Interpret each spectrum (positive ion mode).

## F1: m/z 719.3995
strong (>30%): 251.1793 269.1900 287.2002
medium (5-30%): 71.0497 [C4H7O+] 85.0288 [C4H5O2+] 129.0545 139.0753 [C8H11O2+] 145.0493 241.1944 [C18H25+] 270.1938 393.2785 [C27H37O2+] 427.2819 443.2794 [C27H39O5+] 719.3898
Interpretation: Ion formula C39H59O12+; adduct and structure open. A better scan would help confirm this. Confidence 0.94. tR 353 s.

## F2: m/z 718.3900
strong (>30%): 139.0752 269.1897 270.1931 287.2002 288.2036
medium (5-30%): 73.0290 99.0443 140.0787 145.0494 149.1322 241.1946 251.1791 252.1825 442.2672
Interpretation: Tentative formulas, best first: C37H56N3O11+ (score 0.15, explains 85%). Fragments with one fitting formula: 149.1322 C11H17+, 99.0443 C5H7O2+. tR 360 s.

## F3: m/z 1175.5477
strong (>30%): 251.1791 269.1898 287.2004
medium (5-30%): 85.0290 [C4H5O2+] 129.0547 139.0752 [C8H11O2+] 279.2090 297.2206 [C21H29O+] 373.2358 [C21H34NaO4+] 405.2437 [C27H33O3+] 423.2526 [C27H35O4+] 425.2650 [C25H38NaO4+] 441.2637 [C27H37O5+] 449.2520
Interpretation: Ion formula probably C54H88NaO26+. Another ion of the same compound would help confirm this. Confidence 0.52. tR 335 s.

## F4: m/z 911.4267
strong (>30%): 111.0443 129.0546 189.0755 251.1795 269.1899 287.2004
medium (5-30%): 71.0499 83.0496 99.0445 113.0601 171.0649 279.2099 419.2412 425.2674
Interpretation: Fragments with one fitting formula: 113.0601 C6H9O2+, 111.0443 C6H7O2+, 99.0445 C5H7O2+, 83.0496 C5H7O+. tR 366 s.

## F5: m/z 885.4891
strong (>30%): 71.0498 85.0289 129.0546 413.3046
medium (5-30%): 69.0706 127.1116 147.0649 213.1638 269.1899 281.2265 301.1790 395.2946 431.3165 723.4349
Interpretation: Fragments with one fitting formula: 147.0649 C6H11O4+, 127.1116 C8H15O+, 85.0289 C4H5O2+. tR 379 s.

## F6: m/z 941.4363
strong (>30%): 251.1791 269.1898 329.2108 [C21H29O3+]
medium (5-30%): 71.0497 [C4H7O+] 85.0288 [C4H5O2+] 99.0442 [C5H7O2+] 121.0648 [C8H9O+] 129.0541 145.1012 [C11H13+] 147.0655 [C6H11O4+] 155.0851 [C12H11+] 279.2102 [C21H27+] 311.1996 467.2800 [C29H39O5+]
Interpretation: Likely formula C46H68O20 ([M+H]+, ion C46H69O20+). Confidence 0.82. tR 359 s.

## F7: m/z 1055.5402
strong (>30%): 85.0289 [C4H5O2+] 251.1791 269.1897 329.2108 [C21H29O3+]
medium (5-30%): 97.0288 [C5H5O2+] 121.0649 [C8H9O+] 127.0390 129.0547 145.0494 155.0852 [C12H11+] 241.1947 [C18H25+] 311.2003 [C21H27O2+] 393.2784 [C27H37O2+] 1055.5300 [C53H83O21+ (precursor)]
Interpretation: Ion formula probably C53H83O21+. Confidence 0.78. tR 339 s.

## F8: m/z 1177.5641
strong (>30%): 251.1792 269.1898 287.2003
medium (5-30%): 85.0288 [C4H5O2+] 145.0494 297.2202 373.2381 [C23H33O4+] 407.2575 [C27H35O3+] 409.2736 [C27H37O3+] 425.2687 [C27H37O4+] 427.2832 [C27H39O4+] 443.2785 [C27H39O5+] 449.2530 [C25H37O7+] 461.2888 [C27H41O6+]
Interpretation: Ion formula probably C56H89O26+. Confidence 0.59. tR 381 s.

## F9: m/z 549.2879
strong (>30%): 549.2878 [C24H46NaO12+ (precursor)]
medium (5-30%): 259.1150 [C10H20NaO6+] 313.1617 [C14H26NaO6+] 421.1675 [C16H30NaO11+ (C8H16O lost)]
weak (<5%): 185.0421 [C6H10NaO5+] 387.2358 [C18H36NaO7+ (C6H10O5 lost)] 403.1563 [C16H28NaO10+ (C8H18O2 lost)] 475.2146 [C20H36NaO11+ (C4H10O lost)]
Interpretation: Likely formula C24H46O12 ([M+Na]+, ion C24H46NaO12+). Confidence 0.84. tR 381 s.

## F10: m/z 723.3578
strong (>30%): 251.1790 269.1895 287.2005
medium (5-30%): 71.0498 [C4H7O+] 73.0290 [C3H5O2+] 85.0291 [C4H5O2+] 99.0445 [C5H7O2+] 139.0751 [C8H11O2+] 143.0856 [C11H11+] 297.2208 [C21H29O+] 407.2574 [C27H35O3+] 419.2383 504.0745 670.4568
Interpretation: Ion formula probably C37H55O14+. Confidence 0.51. tR 380 s.

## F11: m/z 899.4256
strong (>30%): 85.0289 [C4H5O2+] 251.1791 269.1897 287.2003
medium (5-30%): 71.0498 [C4H7O+] 115.0391 [C5H7O3+] 129.0546 139.0753 [C8H11O2+] 147.0651 [C6H11O4+] 279.2104 [C21H27+] 297.2209 [C21H29O+] 407.2574 [C27H35O3+] 425.2679 [C27H37O4+] 449.2535 [C25H37O7+]
Interpretation: Ion formula probably C44H67O19+. Confidence 0.82. tR 360 s.

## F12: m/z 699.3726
strong (>30%): 251.1791 269.1898 287.2003
medium (5-30%): 73.0290 [C3H5O2+] 85.0289 [C4H5O2+] 99.0445 [C5H7O2+] 139.0755 [C8H11O2+] 145.0491 145.1011 [C11H13+] 157.1002 [C12H13+] 241.1950 [C18H25+] 279.2110 [C21H27+] 405.2414 [C27H33O3+] 423.2530 [C27H35O4+]
Interpretation: Ion formula probably C39H55O11+. Confidence 0.63. tR 335 s.

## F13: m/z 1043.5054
strong (>30%): 251.1790 269.1898 287.2004
medium (5-30%): 85.0288 [C4H5O2+] 129.0545 139.0754 [C8H11O2+] 145.0495 279.2097 297.2208 [C21H29O+] 407.2579 [C27H35O3+] 423.2530 [C27H35O4+] 425.2692 [C27H37O4+] 441.2629 [C27H37O5+] 449.2531 [C25H37O7+]
Interpretation: Ion formula probably C51H79O22+. Confidence 0.83. tR 365 s.

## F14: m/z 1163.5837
strong (>30%): 85.0289 [C4H5O2+] 129.0546 253.1947 [C19H25+] 271.2053 [C19H27O+] 415.3201 [C27H43O3+]
medium (5-30%): 97.0287 [C5H5O2+] 111.0442 [C6H7O2+] 145.0496 147.0651 [C6H11O4+] 225.0747 239.0907 [C12H15O5+] 293.1230 [C12H21O8+] 397.3089 [C27H41O2+] 577.3693
Interpretation: Likely formula C56H90O25 ([M+H]+, ion C56H91O25+). Class: Steroids and steroid derivatives. Confidence 0.79. tR 336 s.

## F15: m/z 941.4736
strong (>30%): 85.0289 [C4H5O2+] 251.1790 269.1895 329.2105 [C21H29O3+]
medium (5-30%): 71.0498 [C4H7O+] 121.0649 [C8H9O+] 129.0546 147.0651 [C6H11O4+] 241.1945 [C18H25+] 311.2006 [C21H27O2+] 375.2676 [C27H35O+] 393.2783 [C27H37O2+] 411.2889 [C27H39O3+] 471.3096 [C29H43O5+]
Interpretation: Ion formula probably C47H73O19+. Confidence 0.82. tR 336 s.

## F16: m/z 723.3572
strong (>30%): 251.1790 269.1897 287.2003
medium (5-30%): 71.0498 [C4H7O+] 73.0290 [C3H5O2+] 97.0288 [C5H5O2+] 99.0443 [C5H7O2+] 115.0390 [C5H7O3+] 139.0752 [C8H11O2+] 241.1949 [C18H25+] 279.2105 [C21H27+] 297.2211 [C21H29O+] 419.2428 [C24H35O6+] 425.2675 [C27H37O4+]
Interpretation: Ion formula probably C37H55O14+. Confidence 0.51. tR 346 s.

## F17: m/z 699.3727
strong (>30%): 251.1790 269.1897 287.2003
medium (5-30%): 71.0498 [C4H7O+] 73.0290 [C3H5O2+] 99.0444 [C5H7O2+] 127.0390 139.0753 [C8H11O2+] 145.0494 145.1010 [C11H13+] 211.1481 [C16H19+] 241.1950 [C18H25+] 405.2418 [C27H33O3+] 423.2527 [C27H35O4+]
Interpretation: Ion formula probably C39H55O11+. Confidence 0.63. tR 361 s.

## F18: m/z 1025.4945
strong (>30%): 251.1793 269.1897 287.2005
medium (5-30%): 71.0499 [C4H7O+] 85.0288 [C4H5O2+] 129.0548 139.0753 [C8H11O2+] 145.0495 195.1170 [C15H15+] 241.1937 253.1950 [C19H25+] 415.2458 423.2524 [C27H35O4+] 449.2549
Interpretation: Ion formula probably C51H77O21+. Another ion of the same compound would help confirm this. Confidence 0.78. tR 366 s.

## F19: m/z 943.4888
strong (>30%): 85.0289 [C4H5O2+] 251.1791 269.1898 329.2108 [C21H29O3+]
medium (5-30%): 71.0498 [C4H7O+] 129.0546 147.0651 [C6H11O4+] 181.1221 [C11H17O2+] 281.2258 [C21H29+] 311.2002 [C21H27O2+] 395.2945 [C27H39O2+] 413.3045 [C27H41O3+] 473.3252 [C29H45O5+] 781.4364 [C41H65O14+ (C6H10O5 lost)]
Interpretation: Likely formula C47H74O19 ([M+H]+, ion C47H75O19+). Confidence 0.83. tR 339 s.

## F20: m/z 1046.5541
strong (>30%): 85.0289 [C4H5O2+] 129.0546 147.0649 [C6H11O4+] 253.1948 [C19H25+] 271.2054 [C19H27O+] 395.2940 [C27H39O2+] 413.3045 [C27H41O3+] 867.4720 [C45H71O16+ (C6H13NO5 lost)]
medium (5-30%): 111.0441 [C6H7O2+] 127.0390 239.0913 [C12H15O5+] 269.1901 293.1229 [C12H21O8+] 575.3574
Interpretation: Ion formula probably C51H84NO21+. Confidence 0.87. tR 333 s.

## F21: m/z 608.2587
strong (>30%): 85.0289 [C4H5O2+] 269.1897 270.1932 287.2004 288.2036
medium (5-30%): 129.0545 139.0749 [C8H11O2+] 251.1779 252.1822 298.2242 369.0698 [C13H17F2NO7S+•] 428.2870 434.2607 [C24H34F2N3O2+ (C3H7FO5S lost)] 446.2974 [C26H38F2N3O+ (CH3FO6S lost)]
Interpretation: Ion formula probably C27H41F3N3O7S+. A better scan would help confirm this. Confidence 0.74. tR 382 s.
Structure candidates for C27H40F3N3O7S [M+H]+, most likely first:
  CC1CN(C(C)COS(=O)(=O)O)C(=O)c2cc(NC(=O)CCC(F)(F)F)ccc2OC1CN(C)CC1CCCCC1 (in silico) 0.12
  none of these 0.88

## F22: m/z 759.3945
strong (>30%): 121.0649 [C8H9O+] 251.1792 269.1898 329.2109 [C21H29O3+]
medium (5-30%): 73.0291 [C3H5O2+] 99.0443 [C5H7O2+] 145.0497 155.0854 [C12H11+] 173.0963 [C12H13O+] 184.0734 [C9H12O4+•] 211.1477 [C16H19+] 241.1949 [C18H25+] 279.2110 [C21H27+] 483.2751 [C29H39O6+]
Interpretation: Ion formula probably C41H59O13+. Confidence 0.72. tR 359 s.

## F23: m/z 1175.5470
strong (>30%): 251.1792 269.1897 287.2002
medium (5-30%): 85.0290 [C4H5O2+] 129.0547 139.0753 [C8H11O2+] 279.2107 [C21H27+] 297.2196 [C19H30NaO+] 373.2370 [C23H33O4+] 423.2518 425.2681 [C27H37O4+] 441.2635 [C27H37O5+] 449.2533 [C25H37O7+] 459.2719 [C25H40NaO6+]
Interpretation: Ion formula probably C54H88NaO26+. Another ion of the same compound would help confirm this. Confidence 0.78. tR 360 s.

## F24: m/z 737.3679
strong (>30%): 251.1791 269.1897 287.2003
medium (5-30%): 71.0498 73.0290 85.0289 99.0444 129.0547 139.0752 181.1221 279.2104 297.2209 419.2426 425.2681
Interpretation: Tentative formulas, best first: C45H53O9+ (score 0.43, explains 91%). Fragments with one fitting formula: 99.0444 C5H7O2+, 85.0289 C4H5O2+. tR 345 s.

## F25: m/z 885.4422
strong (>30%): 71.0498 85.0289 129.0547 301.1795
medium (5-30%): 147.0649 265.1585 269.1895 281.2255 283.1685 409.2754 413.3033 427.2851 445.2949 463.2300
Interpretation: Fragments with one fitting formula: 147.0649 C6H11O4+, 85.0289 C4H5O2+. tR 378 s.

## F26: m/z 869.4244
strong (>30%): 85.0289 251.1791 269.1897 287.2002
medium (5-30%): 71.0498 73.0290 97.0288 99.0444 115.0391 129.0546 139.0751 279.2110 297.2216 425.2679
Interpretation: Fragments with one fitting formula: 115.0391 C5H7O3+, 99.0444 C5H7O2+, 97.0288 C5H5O2+, 85.0289 C4H5O2+. tR 329 s.

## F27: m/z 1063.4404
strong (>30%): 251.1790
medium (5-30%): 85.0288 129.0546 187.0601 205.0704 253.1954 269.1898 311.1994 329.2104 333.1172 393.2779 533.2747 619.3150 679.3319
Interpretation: Fragments with one fitting formula: 85.0288 C4H5O2+. tR 329 s.

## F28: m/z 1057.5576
strong (>30%): 111.0443 [C6H7O2+] 251.1791 269.1897
medium (5-30%): 83.0497 [C5H7O+] 85.0289 [C4H5O2+] 127.0390 129.0547 145.0492 237.0760 [C12H13O5+] 253.1946 [C19H25+] 261.1328 [C12H21O6+] 311.2004 [C21H27O2+] 329.2109 [C21H29O3+] 751.3910 [C39H59O14+]
Interpretation: Ion formula probably C53H85O21+. Confidence 0.76. tR 330 s.

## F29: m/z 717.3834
strong (>30%): 269.1898 287.2003
medium (5-30%): 99.0445 [C5H7O2+] 139.0752 [C8H11O2+] 145.0495 149.1326 [C11H17+] 241.1949 [C18H25+] 251.1792 279.2104 [C21H27+] 297.2212 [C21H29O+] 425.2692 [C27H37O4+] 441.2633 [C27H37O5+]
weak (<5%): 73.0290 [C3H5O2+] 145.1010 [C11H13+]
Interpretation: Ion formula probably C39H57O12+. Another ion of the same compound would help confirm this. Confidence 0.68. tR 361 s.

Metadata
Species: Arisaema triphyllum
MS platform: Orbitrap Fusion
Study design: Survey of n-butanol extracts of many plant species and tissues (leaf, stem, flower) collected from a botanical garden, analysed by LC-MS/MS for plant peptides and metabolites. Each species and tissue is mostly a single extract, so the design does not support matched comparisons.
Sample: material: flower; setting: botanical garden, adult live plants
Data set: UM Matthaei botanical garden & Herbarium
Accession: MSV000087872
